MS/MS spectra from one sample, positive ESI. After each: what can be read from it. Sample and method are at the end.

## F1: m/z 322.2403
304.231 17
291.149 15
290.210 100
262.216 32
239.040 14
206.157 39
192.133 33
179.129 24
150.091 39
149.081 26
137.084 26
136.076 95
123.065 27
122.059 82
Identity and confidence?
Best ion formula, uncertain: C19H32NO3+. Confidence 0.83. tR 2.9 min.
Annotated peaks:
  122.059 = C7H8NO+
  136.076 = C8H10NO+
  150.091 = C9H12NO+
  262.216 = C17H28NO+ (C2H4O2 lost)
  290.210 = C18H28NO2+ (CH4O lost)
Chance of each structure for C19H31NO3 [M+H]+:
  methyl 12-(4-hydroxyanilino)dodecanoate, COC(=O)CCCCCCCCCCCNc1ccc(O)cc1 7%
  COc1ccc(CCCCCCC(=O)CCCCCO)nc1C (in silico) 4%
  something else 89%

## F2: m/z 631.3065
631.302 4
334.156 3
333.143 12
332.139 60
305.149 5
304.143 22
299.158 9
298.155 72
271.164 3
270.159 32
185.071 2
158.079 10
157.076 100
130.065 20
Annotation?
Best ion formula, uncertain: C37H39N6O4+. Likely class: Indoles and derivatives. Confidence 0.78. tR 3.3 min.
Annotated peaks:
  130.065 = C9H8N+
  157.076 = C10H9N2+
  298.155 = C17H20N3O2+
  631.302 = precursor

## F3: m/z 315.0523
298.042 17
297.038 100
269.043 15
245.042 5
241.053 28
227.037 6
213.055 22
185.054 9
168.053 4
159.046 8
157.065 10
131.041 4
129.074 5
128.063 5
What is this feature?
Tentatively Endocrocin, Cc1cc2c(c(O)c1C(=O)O)C(=O)c1c(O)cc(O)cc1C2=O or a related isomer (C16H10O7, [M+H]+). Confidence 0.59. tR 2.7 min.
Annotated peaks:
  159.046 = C10H7O2+
  213.055 = C13H9O3+
  269.043 = C15H9O5+ (CH2O2 lost)
  297.038 = C16H9O6+ (H2O lost)

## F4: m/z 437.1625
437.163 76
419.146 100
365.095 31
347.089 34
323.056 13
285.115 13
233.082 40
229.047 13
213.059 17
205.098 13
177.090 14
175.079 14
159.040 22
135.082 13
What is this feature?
C25H25O7+; most likely C25H24O7 as [M+H]+. No structure assigned. A better scan would help confirm this. Confidence 0.74. tR 3.5 min.
Annotated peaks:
  135.082 = C9H11O+
  177.090 = C11H13O2+
  229.047 = C13H9O4+
  233.082 = C13H13O4+
  285.115 = C17H17O4+
  323.056 = C18H11O6+
  347.089 = C21H15O5+ (C4H10O2 lost)
  419.146 = C25H23O6+ (H2O lost)
  437.163 = precursor
Chance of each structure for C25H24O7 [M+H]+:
  Erysenegalensein J, CC(C)=CCc1c2c(c(O)c3c1OC1Oc4cc(O)ccc4C1(O)C3=O)C=CC(C)(C)O2 34%
  something else 66%

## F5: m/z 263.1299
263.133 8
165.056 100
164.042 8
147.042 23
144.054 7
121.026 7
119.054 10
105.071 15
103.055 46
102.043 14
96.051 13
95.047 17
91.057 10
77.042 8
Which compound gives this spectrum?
Best ion formula, uncertain: C15H19O4+. Confidence 0.79. tR 2.6 min.
Annotated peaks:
  95.047 = C6H7O+
  103.055 = C8H7+
  105.071 = C8H9+
  147.042 = C9H7O2+
  165.056 = C9H9O3+ (C6H10O lost)

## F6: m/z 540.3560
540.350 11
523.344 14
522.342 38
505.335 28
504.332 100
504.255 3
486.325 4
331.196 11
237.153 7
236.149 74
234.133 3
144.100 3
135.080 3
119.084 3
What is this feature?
Best ion formula, uncertain: C29H50NO8+. Confidence 0.67. tR 2.8 min.
Annotated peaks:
  236.149 = C10H22NO5+
  504.332 = C29H46NO6+ (2 H2O lost)
  522.342 = C29H48NO7+ (H2O lost)
  540.350 = precursor

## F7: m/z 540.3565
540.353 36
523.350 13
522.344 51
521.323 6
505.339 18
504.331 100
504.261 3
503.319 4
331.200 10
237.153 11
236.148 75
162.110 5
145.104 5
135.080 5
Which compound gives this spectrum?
Best ion formula, uncertain: C29H50NO8+. Confidence 0.67. tR 2.8 min.
Annotated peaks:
  135.080 = C9H11O+
  236.148 = C10H22NO5+
  504.331 = C29H46NO6+ (2 H2O lost)
  522.344 = C29H48NO7+ (H2O lost)
  540.353 = precursor

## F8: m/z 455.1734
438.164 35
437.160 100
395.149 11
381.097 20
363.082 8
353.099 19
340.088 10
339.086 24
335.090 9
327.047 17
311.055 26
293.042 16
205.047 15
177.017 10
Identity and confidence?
Best ion formula, uncertain: C25H27O8+. Confidence 0.57. tR 3.3 min.
Annotated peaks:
  177.017 = C9H5O4+
  205.047 = C11H9O4+
  293.042 = C17H9O5+
  311.055 = C17H11O6+
  327.047 = C17H11O7+
  335.090 = C20H15O5+
  339.086 = C19H15O6+
  353.099 = C20H17O6+
  381.097 = C21H17O7+ (C4H10O lost)
  395.149 = C23H23O6+ (C2H4O2 lost)
  437.160 = C25H25O7+ (H2O lost)

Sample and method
Instrument: Maxis II HD Bruker q-TOF
Run details: material: 3-hydroxy-4-(2,6,7-trihydroxy-6-methylheptan-2-yl)benzoic acid; run type: standard
Dataset: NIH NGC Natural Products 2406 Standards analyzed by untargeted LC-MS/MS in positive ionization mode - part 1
Tags: Natural Products, NIH, Standards, Spectral libraries, Pure compounds
